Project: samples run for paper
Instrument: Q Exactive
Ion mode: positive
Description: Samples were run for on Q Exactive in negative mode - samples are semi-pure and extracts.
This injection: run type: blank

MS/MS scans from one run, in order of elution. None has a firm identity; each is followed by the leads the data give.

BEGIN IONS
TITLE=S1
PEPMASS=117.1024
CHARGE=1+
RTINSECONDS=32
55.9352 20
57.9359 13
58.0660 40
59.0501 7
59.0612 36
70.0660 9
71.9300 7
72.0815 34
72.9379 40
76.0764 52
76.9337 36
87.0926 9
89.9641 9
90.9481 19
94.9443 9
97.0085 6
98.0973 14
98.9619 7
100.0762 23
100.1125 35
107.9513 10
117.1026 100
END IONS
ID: Composition C5H13N2O+; not identified further.

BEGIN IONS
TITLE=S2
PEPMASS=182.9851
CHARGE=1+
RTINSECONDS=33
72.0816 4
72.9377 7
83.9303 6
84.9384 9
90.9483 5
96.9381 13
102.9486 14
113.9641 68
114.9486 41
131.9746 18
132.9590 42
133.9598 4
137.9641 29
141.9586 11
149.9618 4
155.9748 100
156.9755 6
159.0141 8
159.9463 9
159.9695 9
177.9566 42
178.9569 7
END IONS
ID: Likely inorganic or metal-containing ion.

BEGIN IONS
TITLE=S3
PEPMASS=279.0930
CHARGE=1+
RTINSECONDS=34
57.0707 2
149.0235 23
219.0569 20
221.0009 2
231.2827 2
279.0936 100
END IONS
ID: Composition C18H16OP+; not identified further.

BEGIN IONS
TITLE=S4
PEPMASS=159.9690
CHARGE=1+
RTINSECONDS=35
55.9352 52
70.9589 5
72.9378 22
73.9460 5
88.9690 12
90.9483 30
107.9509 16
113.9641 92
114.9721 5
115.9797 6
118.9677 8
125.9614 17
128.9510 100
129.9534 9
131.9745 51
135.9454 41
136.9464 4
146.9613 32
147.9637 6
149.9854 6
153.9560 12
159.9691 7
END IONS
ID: Likely inorganic or metal-containing ion.

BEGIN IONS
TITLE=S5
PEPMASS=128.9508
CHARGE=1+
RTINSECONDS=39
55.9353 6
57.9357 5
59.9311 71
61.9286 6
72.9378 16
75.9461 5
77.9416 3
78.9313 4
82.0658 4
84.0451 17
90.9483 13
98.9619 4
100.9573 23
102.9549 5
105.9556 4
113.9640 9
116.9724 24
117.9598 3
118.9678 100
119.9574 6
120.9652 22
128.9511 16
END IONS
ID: Likely inorganic or metal-containing ion.

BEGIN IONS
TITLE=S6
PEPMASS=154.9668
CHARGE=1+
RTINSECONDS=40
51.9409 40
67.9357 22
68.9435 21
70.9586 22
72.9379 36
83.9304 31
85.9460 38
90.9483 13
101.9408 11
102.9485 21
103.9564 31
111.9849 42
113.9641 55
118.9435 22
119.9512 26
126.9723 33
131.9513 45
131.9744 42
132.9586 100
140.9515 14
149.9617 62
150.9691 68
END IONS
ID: Likely inorganic or metal-containing ion.

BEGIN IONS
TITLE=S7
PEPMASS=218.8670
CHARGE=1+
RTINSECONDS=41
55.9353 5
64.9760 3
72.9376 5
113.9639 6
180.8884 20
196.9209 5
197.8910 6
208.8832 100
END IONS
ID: Likely inorganic or metal-containing ion.

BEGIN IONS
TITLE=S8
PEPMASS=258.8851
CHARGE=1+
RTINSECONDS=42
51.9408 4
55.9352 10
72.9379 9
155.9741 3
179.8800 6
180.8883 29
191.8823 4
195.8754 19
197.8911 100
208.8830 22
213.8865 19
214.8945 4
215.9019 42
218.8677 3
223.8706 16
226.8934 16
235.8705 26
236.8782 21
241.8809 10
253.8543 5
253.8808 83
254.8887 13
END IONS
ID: Likely inorganic or metal-containing ion.
